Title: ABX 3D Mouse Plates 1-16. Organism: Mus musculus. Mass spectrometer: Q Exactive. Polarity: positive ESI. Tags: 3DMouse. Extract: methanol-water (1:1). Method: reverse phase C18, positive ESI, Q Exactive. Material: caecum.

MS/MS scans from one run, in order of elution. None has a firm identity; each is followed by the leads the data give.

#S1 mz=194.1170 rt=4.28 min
194.1177(100) "C11H16NO2+ precursor" / 135.0441(67) "C8H7O2+"
107.0492(4) "C7H7O+" / 58.0656(19) "C3H8N+"
-> Tentatively (4-carboxyphenyl)methyl-trimethylazanium, C[N+](C)(C)Cc1ccc(C(=O)O)cc1 (C11H16NO2, [M]+).
Chance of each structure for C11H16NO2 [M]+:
  (4-carboxyphenyl)methyl-trimethylazanium, C[N+](C)(C)Cc1ccc(C(=O)O)cc1, p=0.58
  (3-carboxyphenyl)methyl-trimethylazanium, C[N+](C)(C)Cc1cccc(C(=O)O)c1, p=0.06
  something else, p=0.36

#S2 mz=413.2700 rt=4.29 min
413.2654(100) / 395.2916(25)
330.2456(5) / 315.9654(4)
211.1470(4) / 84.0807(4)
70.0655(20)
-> Fragments with one fitting formula: 84.0807 C5H10N+, 70.0655 C4H8N+. No formula scored well. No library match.

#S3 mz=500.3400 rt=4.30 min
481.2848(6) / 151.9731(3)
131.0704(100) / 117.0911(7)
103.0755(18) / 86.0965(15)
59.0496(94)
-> Ranked ion formulas (unconfirmed): C27H50NO5S+, score 0.61. Under C27H50NO5S+: main product ions: 131.0704 C6H11O3+, 117.0911 C6H13O2+, 103.0755 C5H11O2+, 86.0965 C5H12N+, 59.0496 C3H7O+. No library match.

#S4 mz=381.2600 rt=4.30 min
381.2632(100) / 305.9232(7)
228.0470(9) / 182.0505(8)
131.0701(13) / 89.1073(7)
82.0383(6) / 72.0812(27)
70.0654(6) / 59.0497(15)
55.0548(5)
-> Fragments with one fitting formula: 89.1073 C4H13N2+, 72.0812 C4H10N+, 70.0654 C4H8N+, 59.0497 C3H7O+, 55.0548 C4H7+. No formula scored well. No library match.

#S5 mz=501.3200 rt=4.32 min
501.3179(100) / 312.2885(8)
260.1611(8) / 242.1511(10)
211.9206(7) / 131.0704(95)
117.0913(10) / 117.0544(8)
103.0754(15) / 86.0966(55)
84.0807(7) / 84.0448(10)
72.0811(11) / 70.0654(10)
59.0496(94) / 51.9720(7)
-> Fragments with one fitting formula: 131.0704 C6H11O3+, 117.0913 C6H13O2+, 117.0544 C5H9O3+, 103.0754 C5H11O2+, 86.0966 C5H12N+, 84.0807 C5H10N+, 84.0448 C4H6NO+, 72.0811 C4H10N+, 70.0654 C4H8N+, 59.0496 C3H7O+. No formula scored well. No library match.

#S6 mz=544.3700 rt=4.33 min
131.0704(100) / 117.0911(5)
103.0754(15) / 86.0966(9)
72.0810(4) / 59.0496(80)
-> Ranked ion formulas (unconfirmed): C25H54NO11+, score 0.52. Under C25H54NO11+: fragment formulas: 131.0704 C6H11O3+, 117.0911 C6H13O2+, 103.0754 C5H11O2+, 59.0496 C3H7O+. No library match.

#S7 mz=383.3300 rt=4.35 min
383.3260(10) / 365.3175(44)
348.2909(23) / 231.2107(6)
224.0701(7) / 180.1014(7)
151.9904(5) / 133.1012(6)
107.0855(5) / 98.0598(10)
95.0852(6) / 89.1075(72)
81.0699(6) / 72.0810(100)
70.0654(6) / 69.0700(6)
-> Fragments with one fitting formula: 133.1012 C10H13+, 107.0855 C8H11+, 95.0852 C7H11+, 89.1075 C4H13N2+, 81.0699 C6H9+, 72.0810 C4H10N+, 70.0654 C4H8N+, 69.0700 C5H9+. No formula scored well. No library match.

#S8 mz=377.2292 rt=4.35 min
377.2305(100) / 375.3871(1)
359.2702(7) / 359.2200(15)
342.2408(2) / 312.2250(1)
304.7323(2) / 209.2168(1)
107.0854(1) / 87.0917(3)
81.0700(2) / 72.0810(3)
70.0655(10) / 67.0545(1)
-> Losses from the precursor: H2O to 359.2200. Fragments with one fitting formula: 107.0854 C8H11+, 87.0917 C4H11N2+, 81.0700 C6H9+, 72.0810 C4H10N+, 70.0655 C4H8N+, 67.0545 C5H7+. No formula scored well. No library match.

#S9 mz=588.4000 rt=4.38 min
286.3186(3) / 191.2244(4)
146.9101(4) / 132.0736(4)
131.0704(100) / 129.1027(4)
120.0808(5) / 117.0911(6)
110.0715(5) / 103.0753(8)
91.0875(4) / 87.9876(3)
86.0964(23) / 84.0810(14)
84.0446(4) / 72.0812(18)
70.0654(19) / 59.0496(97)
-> Fragments with one fitting formula: 131.0704 C6H11O3+, 117.0911 C6H13O2+, 103.0753 C5H11O2+, 86.0964 C5H12N+, 84.0810 C5H10N+, 72.0812 C4H10N+, 70.0654 C4H8N+, 59.0496 C3H7O+. Ranked ion formulas (unconfirmed): C33H54N3O6+, score 0.26. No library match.

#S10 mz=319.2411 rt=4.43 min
319.2423(100) "C24H31+ precursor" / 277.1941(6)
263.1792(14) "C20H23+" / 249.1640(6) "C19H21+"
237.1640(7) "C18H21+" / 235.1480(3) "C18H19+"
225.1634(5) "C17H21+" / 223.1483(18) "C17H19+"
211.1482(10) "C16H19+" / 209.1328(17) "C16H17+"
197.1323(5) "C15H17+" / 195.1167(5) "C15H15+"
185.1323(5) "C14H17+" / 181.1016(3) "C14H13+"
173.1321(5) "C13H17+" / 171.1168(4) "C13H15+"
169.1015(4) "C13H13+" / 159.1169(12) "C12H15+"
157.1016(4) "C12H13+" / 147.1165(3) "C11H15+"
145.1013(3) "C11H13+" / 121.1014(5) "C9H13+"
109.1013(5) "C8H13+" / 107.0858(7) "C8H11+"
105.0700(4) "C8H9+" / 95.0855(6) "C7H11+"
93.0700(4) "C7H9+" / 81.0700(6) "C6H9+"
-> Ion formula probably C24H31+. This scan alone may not settle the call.

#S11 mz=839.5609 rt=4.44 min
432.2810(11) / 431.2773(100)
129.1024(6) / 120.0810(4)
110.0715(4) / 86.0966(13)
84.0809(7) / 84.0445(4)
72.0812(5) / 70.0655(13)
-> Fragments with one fitting formula: 86.0966 C5H12N+, 84.0809 C5H10N+, 72.0812 C4H10N+, 70.0655 C4H8N+. No formula scored well. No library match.

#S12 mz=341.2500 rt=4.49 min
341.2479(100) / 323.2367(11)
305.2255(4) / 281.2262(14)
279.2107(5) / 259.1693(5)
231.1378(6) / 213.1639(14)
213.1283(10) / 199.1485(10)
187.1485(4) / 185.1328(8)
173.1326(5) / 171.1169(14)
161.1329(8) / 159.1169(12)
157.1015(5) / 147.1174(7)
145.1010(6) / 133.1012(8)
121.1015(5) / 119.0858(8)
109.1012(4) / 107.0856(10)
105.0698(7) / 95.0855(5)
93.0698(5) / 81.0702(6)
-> Fragments with one fitting formula: 147.1174 C11H15+, 133.1012 C10H13+, 121.1015 C9H13+, 119.0858 C9H11+, 109.1012 C8H13+, 107.0856 C8H11+, 105.0698 C8H9+, 95.0855 C7H11+, 93.0698 C7H9+, 81.0702 C6H9+. No formula scored well. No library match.

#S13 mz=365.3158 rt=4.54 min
365.3168(100) "C22H41N2O2+ precursor" / 349.2922(8)
348.2902(75) "C22H38NO2+" / 330.2793(5) "C22H36NO+"
231.2113(5) "C17H27+" / 161.1330(4) "C12H17+"
149.1324(4) "C11H17+" / 147.1168(3)
133.1014(5) "C10H13+" / 121.1014(5) "C9H13+"
109.1012(6) "C8H13+" / 107.0855(4) "C8H11+"
105.0699(4) "C8H9+" / 98.0599(6) "C5H8NO+"
95.0856(14) "C7H11+" / 93.0701(7) "C7H9+"
81.0701(13) "C6H9+" / 79.0543(3)
73.0652(4) "C4H9O+" / 72.0811(83) "C4H10N+"
70.0655(25) "C4H8N+" / 69.0702(4) "C5H9+"
67.0546(8) "C5H7+" / 55.0547(3)
-> A weak lead: FA 18:3;O amide of putrescine, C22H40N2O2, [M+H]+.

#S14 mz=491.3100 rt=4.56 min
474.3065(11) / 473.3019(83) "C27H41N2O5+"
455.2889(6) "C27H39N2O4+" / 410.2686(10) "C26H36NO3+"
405.2388(11) "C22H33N2O5+" / 404.2325(13) "C22H32N2O5+•"
327.1959(16) "C21H27O3+" / 304.1591(3)
276.1589(4) / 255.1699(37) "C13H23N2O3+"
210.1487(4) / 201.1275(4) "C14H17O+"
183.1858(23) "C11H23N2+" / 173.1325(3)
166.1592(17) "C11H20N+" / 130.0865(45) "C6H12NO2+"
128.1073(12) "C7H14NO+" / 128.0710(22) "C6H10NO2+"
100.1123(10) "C6H14N+" / 86.0966(18) "C5H12N+"
84.0810(100) "C5H10N+" / 82.0651(9) "C5H8N+"
81.0702(5) "C6H9+" / 70.0654(4)
69.0702(6) "C5H9+"
-> Ion formula probably C27H43N2O6+.

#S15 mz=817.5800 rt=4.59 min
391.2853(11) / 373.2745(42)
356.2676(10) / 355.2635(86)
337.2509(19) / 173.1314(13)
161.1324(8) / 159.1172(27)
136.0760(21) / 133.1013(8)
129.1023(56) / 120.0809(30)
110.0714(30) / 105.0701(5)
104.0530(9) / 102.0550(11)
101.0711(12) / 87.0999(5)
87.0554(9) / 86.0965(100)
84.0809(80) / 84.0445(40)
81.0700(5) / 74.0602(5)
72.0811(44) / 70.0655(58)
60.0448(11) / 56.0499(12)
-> Fragments with one fitting formula: 161.1324 C12H17+, 159.1172 C12H15+, 136.0760 C8H10NO+, 133.1013 C10H13+, 120.0809 C8H10N+, 110.0714 C5H8N3+, 105.0701 C8H9+, 102.0550 C4H8NO2+, 101.0711 C4H9N2O+, 87.0554 C3H7N2O+, 86.0965 C5H12N+, 84.0809 C5H10N+, 84.0445 C4H6NO+, 72.0811 C4H10N+, 70.0655 C4H8N+, 60.0448 C2H6NO+, 56.0499 C3H6N+. No formula scored well. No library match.

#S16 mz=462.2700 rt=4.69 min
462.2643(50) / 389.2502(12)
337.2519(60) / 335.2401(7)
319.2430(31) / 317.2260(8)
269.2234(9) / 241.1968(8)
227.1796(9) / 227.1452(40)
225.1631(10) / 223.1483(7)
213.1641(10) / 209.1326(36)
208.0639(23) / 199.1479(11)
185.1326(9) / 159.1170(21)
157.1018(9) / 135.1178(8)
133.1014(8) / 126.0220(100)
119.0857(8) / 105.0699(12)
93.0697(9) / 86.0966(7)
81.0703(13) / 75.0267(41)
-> Fragments with one fitting formula: 159.1170 C12H15+, 157.1018 C12H13+, 133.1014 C10H13+, 119.0857 C9H11+, 105.0699 C8H9+, 93.0697 C7H9+, 86.0966 C5H12N+, 81.0703 C6H9+. No formula scored well. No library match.

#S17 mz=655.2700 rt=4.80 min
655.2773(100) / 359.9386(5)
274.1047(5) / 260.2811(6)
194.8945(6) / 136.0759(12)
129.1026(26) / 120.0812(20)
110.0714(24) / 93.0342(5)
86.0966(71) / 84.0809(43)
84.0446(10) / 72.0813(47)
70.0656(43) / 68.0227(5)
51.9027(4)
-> Fragments with one fitting formula: 136.0759 C8H10NO+, 120.0812 C8H10N+, 110.0714 C5H8N3+, 93.0342 C6H5O+, 86.0966 C5H12N+, 84.0809 C5H10N+, 84.0446 C4H6NO+, 72.0813 C4H10N+, 70.0656 C4H8N+. No formula scored well. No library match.

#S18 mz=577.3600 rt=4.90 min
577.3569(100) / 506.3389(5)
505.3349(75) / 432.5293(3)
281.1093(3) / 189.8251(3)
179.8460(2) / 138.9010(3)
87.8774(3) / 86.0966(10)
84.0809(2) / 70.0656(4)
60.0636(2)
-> Fragments with one fitting formula: 86.0966 C5H12N+, 70.0656 C4H8N+. No formula scored well. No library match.

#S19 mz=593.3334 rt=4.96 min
468.2483(5) "C26H34N3O5+" / 344.1720(10) "C19H24N2O4+•"
343.1654(6) "C19H23N2O4+" / 304.1739(3)
303.1700(46) "C17H23N2O3+" / 181.1059(4)
180.1020(100) "C10H14NO2+" / 124.0757(10) "C7H10NO+"
-> Tentatively Urobilinogen, CCC1=C(C)C(Cc2[nH]c(Cc3[nH]c(CC4NC(=O)C(C)=C4CC)c(C)c3CCC(=O)O)c(CCC(=O)O)c2C)NC1=O (C33H44N4O6, [M+H]+). Class: Tetrapyrroles and derivatives.
Chance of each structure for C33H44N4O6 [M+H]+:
  Urobilinogen, CCC1=C(C)C(Cc2[nH]c(Cc3[nH]c(CC4NC(=O)C(C)=C4CC)c(C)c3CCC(=O)O)c(CCC(=O)O)c2C)NC1=O, p=0.70
  CCC1=C(C)C(Cc2[nH]c(Cc3[nH]c(CC4NC(=O)C(CC)=C4C)c(C)c3CCC(=O)O)c(CCC(=O)O)c2C)NC1=O, p=0.06
  something else, p=0.24
